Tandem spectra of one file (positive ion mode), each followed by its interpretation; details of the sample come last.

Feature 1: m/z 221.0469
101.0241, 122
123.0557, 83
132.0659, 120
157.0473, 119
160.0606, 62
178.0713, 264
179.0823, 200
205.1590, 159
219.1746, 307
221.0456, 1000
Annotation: Small ions: 101.0241 C4H5O3+. No confident formula. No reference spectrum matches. RT 1.4 min.

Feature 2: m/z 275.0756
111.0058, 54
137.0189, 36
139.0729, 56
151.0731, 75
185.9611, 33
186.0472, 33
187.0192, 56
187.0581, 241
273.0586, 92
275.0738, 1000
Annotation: No confident formula. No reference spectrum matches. RT 1.4 min.

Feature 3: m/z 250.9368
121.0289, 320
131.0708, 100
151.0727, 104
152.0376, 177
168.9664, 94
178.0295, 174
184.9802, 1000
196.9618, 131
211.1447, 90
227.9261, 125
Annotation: No confident formula. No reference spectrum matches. RT 1.4 min.

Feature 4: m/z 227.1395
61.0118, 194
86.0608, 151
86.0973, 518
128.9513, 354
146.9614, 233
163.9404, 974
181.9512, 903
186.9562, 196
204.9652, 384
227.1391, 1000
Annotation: Small ions: 86.0973 C5H12N+, 86.0608 C4H8NO+. Commonly read as 86.0973 (leucine or isoleucine immonium), though other structures fit. No confident formula. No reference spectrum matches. RT 0.0 min.

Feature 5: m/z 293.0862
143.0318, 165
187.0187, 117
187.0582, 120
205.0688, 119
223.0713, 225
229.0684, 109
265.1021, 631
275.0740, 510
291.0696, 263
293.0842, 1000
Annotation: No confident formula. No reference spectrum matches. RT 1.4 min.

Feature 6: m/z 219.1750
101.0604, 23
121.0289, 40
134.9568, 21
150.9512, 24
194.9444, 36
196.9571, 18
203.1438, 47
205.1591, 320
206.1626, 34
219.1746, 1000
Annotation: Tentative composition C15H23O+. (p = 0.83). RT 0.7 min.
Annotated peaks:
203.1438: C14H19O+ (CH4 lost)
205.1591: C14H21O+ (CH2 lost)
219.1746: C15H23O+ (precursor)

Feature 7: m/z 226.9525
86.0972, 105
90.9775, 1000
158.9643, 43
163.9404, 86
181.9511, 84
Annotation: Likely inorganic or metal-containing ion. (p = 0.80). RT 1.4 min.

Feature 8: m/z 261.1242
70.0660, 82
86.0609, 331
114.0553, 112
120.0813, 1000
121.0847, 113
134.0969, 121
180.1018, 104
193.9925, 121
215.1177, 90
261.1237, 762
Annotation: [M+H]+ of C14H16N2O3; a weak lead is cyclo(Phe-4-Hyp), O=C1C(Cc2ccccc2)N=C(O)C2CC(O)CN12 or something close to it. (p = 0.55). RT 0.6 min.
Annotated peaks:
70.0660: C4H8N+ (C10H9NO3 lost)
86.0609: C4H8NO+ (C10H9NO2 lost)
114.0553: C5H8NO2+ (C9H9NO lost)
120.0813: C8H10N+ (C6H7NO3 lost)
134.0969: C9H12N+ (C5H5NO3 lost)
180.1018: C10H14NO2+ (C4H3NO lost)
215.1177: C13H15N2O+ (CH2O2 lost)
261.1237: C14H17N2O3+ (precursor)
Structure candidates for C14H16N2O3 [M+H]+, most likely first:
cyclo(Phe-4-Hyp), O=C1C(Cc2ccccc2)N=C(O)C2CC(O)CN12: 0.17
cyclo(-L-Phe-D-6-Hyp), O=C1C(Cc2ccccc2)N=C(O)C2(O)CCCN12: 0.07
other: 0.76

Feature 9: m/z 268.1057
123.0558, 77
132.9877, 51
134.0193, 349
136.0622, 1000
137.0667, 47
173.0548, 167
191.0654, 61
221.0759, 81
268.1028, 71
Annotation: Small ions: 136.0622 C5H6N5+, 123.0558 C6H7N2O+. Commonly read as 136.0622 (protonated adenine), though other structures fit. No confident formula. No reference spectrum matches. RT 1.4 min.

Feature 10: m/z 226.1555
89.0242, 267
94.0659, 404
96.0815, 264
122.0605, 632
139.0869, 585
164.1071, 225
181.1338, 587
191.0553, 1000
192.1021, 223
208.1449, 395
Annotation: Mass differences fit H2O to 208.1449, CH3NO to 181.1338. Small ions: 139.0869 C7H11N2O+, 122.0605 C7H8NO+, 96.0815 C6H10N+, 94.0659 C6H8N+. No confident formula. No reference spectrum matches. RT 1.5 min.

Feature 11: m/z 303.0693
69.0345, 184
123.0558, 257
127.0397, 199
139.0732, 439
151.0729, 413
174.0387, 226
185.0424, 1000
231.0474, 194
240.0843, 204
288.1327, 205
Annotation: Tentative composition C10H16NaO9+. A better scan would help confirm this. (p = 0.71). RT 1.5 min.
Annotated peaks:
69.0345: C4H5O+
127.0397: C6H7O3+ (C4H9NaO6 lost)
139.0732: C6H12NaO2+ (C4H4O7 lost)
151.0729: C7H12NaO2+ (C3H4O7 lost)
185.0424: C6H10NaO5+ (C4H6O4 lost)
231.0474: C7H12NaO7+ (C3H4O2 lost)

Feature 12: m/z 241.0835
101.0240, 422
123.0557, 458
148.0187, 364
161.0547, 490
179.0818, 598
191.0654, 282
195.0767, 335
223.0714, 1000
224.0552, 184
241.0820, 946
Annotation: Probably not a sample metabolite as such: calcium adduct ion, CaC7H18N2O3Na+. (p = 0.53). RT 1.4 min.

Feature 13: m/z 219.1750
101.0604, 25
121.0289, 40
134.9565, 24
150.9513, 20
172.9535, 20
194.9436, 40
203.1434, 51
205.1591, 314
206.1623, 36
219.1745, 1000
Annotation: Tentative composition C15H23O+. (p = 0.83). RT 1.1 min.
Annotated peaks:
203.1434: C14H19O+ (CH4 lost)
205.1591: C14H21O+ (CH2 lost)
219.1745: C15H23O+ (precursor)

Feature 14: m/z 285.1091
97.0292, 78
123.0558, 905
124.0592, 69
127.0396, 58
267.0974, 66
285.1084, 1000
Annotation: C12H17N2O6+; most likely C12H17N2O6 as [M]+. No structure assigned. (p = 0.77). RT 1.4 min.
Annotated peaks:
97.0292: C5H5O2+ (C7H12N2O4 lost)
123.0558: C6H7N2O+ (C6H10O5 lost)
127.0396: C6H7O3+ (C6H10N2O3 lost)
267.0974: C12H15N2O5+ (H2O lost)
285.1084: C12H17N2O6+ (precursor)
Structure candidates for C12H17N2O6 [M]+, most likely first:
NC(=O)c1ccc[n+](C2OC(CO)C(O)C(O)C2O)c1 (in silico): 0.13
NC(=O)c1ccc[n+](CC2OC(O)C(O)C(O)C2O)c1 (in silico): 0.06
other: 0.81

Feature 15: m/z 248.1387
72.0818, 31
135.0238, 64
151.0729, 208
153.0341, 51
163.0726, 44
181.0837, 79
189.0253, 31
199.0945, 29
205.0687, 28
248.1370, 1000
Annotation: No confident formula. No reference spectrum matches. RT 1.4 min.

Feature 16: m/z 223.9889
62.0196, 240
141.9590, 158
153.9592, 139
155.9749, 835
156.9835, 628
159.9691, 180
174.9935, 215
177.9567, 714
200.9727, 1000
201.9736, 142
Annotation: Likely inorganic or metal-containing ion. (p = 0.80). RT 0.0 min.

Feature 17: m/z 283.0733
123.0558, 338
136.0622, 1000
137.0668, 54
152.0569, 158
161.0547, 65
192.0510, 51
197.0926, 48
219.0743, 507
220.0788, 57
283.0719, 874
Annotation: Small ions: 136.0622 C5H6N5+, 123.0558 C6H7N2O+. Commonly read as 136.0622 (protonated adenine), though other structures fit. No confident formula. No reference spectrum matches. RT 1.5 min.

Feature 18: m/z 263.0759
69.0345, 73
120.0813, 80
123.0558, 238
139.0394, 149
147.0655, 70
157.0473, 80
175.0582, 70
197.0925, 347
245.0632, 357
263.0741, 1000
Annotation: Small ions: 139.0394 C7H7O3+, 123.0558 C6H7N2O+. No confident formula. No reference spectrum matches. RT 1.5 min.

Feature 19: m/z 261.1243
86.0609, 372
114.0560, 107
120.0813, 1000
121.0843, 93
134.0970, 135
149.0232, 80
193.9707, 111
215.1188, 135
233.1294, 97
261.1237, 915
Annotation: [M+H]+ of C14H16N2O3; a weak lead is cyclo(Phe-4-Hyp), O=C1C(Cc2ccccc2)N=C(O)C2CC(O)CN12 or something close to it. Class: Carboxylic acids and derivatives. (p = 0.56). RT 0.0 min.
Annotated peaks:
86.0609: C4H8NO+ (C10H9NO2 lost)
114.0560: C5H8NO2+ (C9H9NO lost)
120.0813: C8H10N+ (C6H7NO3 lost)
134.0970: C9H12N+ (C5H5NO3 lost)
149.0232: C8H5O3+ (C6H12N2 lost)
215.1188: C13H15N2O+ (CH2O2 lost)
233.1294: C13H17N2O2+ (CO lost)
261.1237: C14H17N2O3+ (precursor)
Structure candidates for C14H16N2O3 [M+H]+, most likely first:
cyclo(Phe-4-Hyp), O=C1C(Cc2ccccc2)N=C(O)C2CC(O)CN12: 0.17
cyclo(-L-Phe-D-6-Hyp), O=C1C(Cc2ccccc2)N=C(O)C2(O)CCCN12: 0.07
other: 0.76

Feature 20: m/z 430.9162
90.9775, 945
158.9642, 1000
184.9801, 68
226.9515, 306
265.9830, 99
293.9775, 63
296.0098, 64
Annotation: Probably not a sample metabolite as such: salt cluster ion, C6H6O12Na7+. (p = 0.84). RT 1.4 min.

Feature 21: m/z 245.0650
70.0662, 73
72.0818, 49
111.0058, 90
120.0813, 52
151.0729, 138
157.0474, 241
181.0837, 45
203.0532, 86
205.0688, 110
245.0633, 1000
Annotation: No confident formula. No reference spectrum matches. RT 1.4 min.

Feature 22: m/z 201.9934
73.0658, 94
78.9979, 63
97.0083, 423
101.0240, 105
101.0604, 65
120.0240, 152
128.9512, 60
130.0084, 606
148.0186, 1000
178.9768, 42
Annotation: No confident formula. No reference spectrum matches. RT 1.4 min.

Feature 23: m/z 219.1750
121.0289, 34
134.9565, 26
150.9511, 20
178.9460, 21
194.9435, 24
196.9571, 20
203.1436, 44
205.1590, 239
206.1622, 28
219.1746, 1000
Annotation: Tentative composition C15H23O+. (p = 0.83). RT 0.0 min.
Annotated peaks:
203.1436: C14H19O+ (CH4 lost)
205.1590: C14H21O+ (CH2 lost)
219.1746: C15H23O+ (precursor)

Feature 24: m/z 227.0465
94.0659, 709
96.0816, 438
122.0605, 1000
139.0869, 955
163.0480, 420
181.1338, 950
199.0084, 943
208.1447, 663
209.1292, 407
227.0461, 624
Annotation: No confident formula. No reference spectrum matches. RT 1.5 min.

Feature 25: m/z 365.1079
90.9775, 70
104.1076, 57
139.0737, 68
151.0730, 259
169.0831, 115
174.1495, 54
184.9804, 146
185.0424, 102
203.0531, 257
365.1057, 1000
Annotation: Small ions: 104.1076 C5H14NO+. Commonly read as 104.1076 (choline), though other structures fit. No confident formula. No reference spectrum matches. RT 1.4 min.

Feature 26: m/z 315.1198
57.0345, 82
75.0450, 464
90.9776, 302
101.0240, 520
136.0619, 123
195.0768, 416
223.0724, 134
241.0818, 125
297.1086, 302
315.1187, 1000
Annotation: Small ions: 101.0240 C4H5O3+, 75.0450 C3H7O2+. Tentative formulas, best first: C13H19N2O7+ (64% of fragment height). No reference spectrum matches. RT 1.4 min.

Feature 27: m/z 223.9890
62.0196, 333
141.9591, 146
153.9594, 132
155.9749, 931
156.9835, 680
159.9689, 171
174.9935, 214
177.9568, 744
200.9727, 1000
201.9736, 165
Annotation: Likely inorganic or metal-containing ion. (p = 0.80). RT 0.7 min.

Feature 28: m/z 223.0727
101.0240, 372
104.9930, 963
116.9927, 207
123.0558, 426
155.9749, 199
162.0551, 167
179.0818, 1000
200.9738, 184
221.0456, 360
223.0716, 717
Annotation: Tentative composition C10H11N2O4+. (p = 0.69). RT 1.4 min.
Annotated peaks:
101.0240: C4H5O3+ (C6H6N2O lost)
116.9927: C2HN2O4+ (C8H10 lost)
123.0558: C6H7N2O+ (C4H4O3 lost)
162.0551: C9H8NO2+ (CH3NO2 lost)
179.0818: C9H11N2O2+ (CO2 lost)
223.0716: C10H11N2O4+ (precursor)

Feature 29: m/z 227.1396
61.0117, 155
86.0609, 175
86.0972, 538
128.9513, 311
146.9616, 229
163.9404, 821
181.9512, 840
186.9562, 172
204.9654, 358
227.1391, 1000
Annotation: Small ions: 86.0972 C5H12N+, 86.0609 C4H8NO+. Commonly read as 86.0972 (leucine or isoleucine immonium), though other structures fit. No confident formula. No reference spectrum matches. RT 1.1 min.

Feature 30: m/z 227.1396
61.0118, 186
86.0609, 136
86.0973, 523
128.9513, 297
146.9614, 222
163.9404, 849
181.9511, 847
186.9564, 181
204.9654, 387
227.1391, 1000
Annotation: Small ions: 86.0973 C5H12N+, 86.0609 C4H8NO+. Commonly read as 86.0973 (leucine or isoleucine immonium), though other structures fit. No confident formula. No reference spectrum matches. RT 0.4 min.

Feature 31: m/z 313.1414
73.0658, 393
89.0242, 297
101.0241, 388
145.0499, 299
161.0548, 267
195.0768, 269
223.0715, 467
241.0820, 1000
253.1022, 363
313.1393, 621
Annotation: Small ions: 101.0241 C4H5O3+, 89.0242 C3H5O3+. No confident formula. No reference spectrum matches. RT 1.5 min.

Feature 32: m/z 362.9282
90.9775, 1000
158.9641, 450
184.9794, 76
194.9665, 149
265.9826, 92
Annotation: Probably not a sample metabolite as such: salt cluster ion, C5H5O10Na6+. (p = 0.94). RT 1.4 min.

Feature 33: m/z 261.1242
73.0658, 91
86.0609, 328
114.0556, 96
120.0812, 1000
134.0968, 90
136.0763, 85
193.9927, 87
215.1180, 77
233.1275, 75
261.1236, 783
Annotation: [M+H]+ of C14H16N2O3; a weak lead is cyclo(Phe-4-Hyp), O=C1C(Cc2ccccc2)N=C(O)C2CC(O)CN12 or something close to it. Class: Carboxylic acids and derivatives. (p = 0.56). RT 1.3 min.
Annotated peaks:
73.0658: C4H9O+ (C10H8N2O2 lost)
86.0609: C4H8NO+ (C10H9NO2 lost)
114.0556: C5H8NO2+ (C9H9NO lost)
120.0812: C8H10N+ (C6H7NO3 lost)
134.0968: C9H12N+ (C5H5NO3 lost)
136.0763: C8H10NO+ (C6H7NO2 lost)
215.1180: C13H15N2O+ (CH2O2 lost)
261.1236: C14H17N2O3+ (precursor)
Structure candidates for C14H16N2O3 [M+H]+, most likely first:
cyclo(Phe-4-Hyp), O=C1C(Cc2ccccc2)N=C(O)C2CC(O)CN12: 0.18
cyclo(-L-Phe-D-6-Hyp), O=C1C(Cc2ccccc2)N=C(O)C2(O)CCCN12: 0.07
other: 0.75

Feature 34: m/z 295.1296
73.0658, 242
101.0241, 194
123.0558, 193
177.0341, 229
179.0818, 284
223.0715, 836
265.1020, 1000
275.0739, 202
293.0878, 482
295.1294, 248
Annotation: Small ions: 123.0558 C6H7N2O+, 101.0241 C4H5O3+. No confident formula. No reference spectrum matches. RT 1.5 min.

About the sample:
Organism: Fusarium fujikuroi
Acquired on: Q Exactive
Medium: high-nitrogen ICI medium (60 mM NH4NO3)
Treatment: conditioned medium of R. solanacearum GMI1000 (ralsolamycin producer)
Material: culture extract
Title: Fusarium
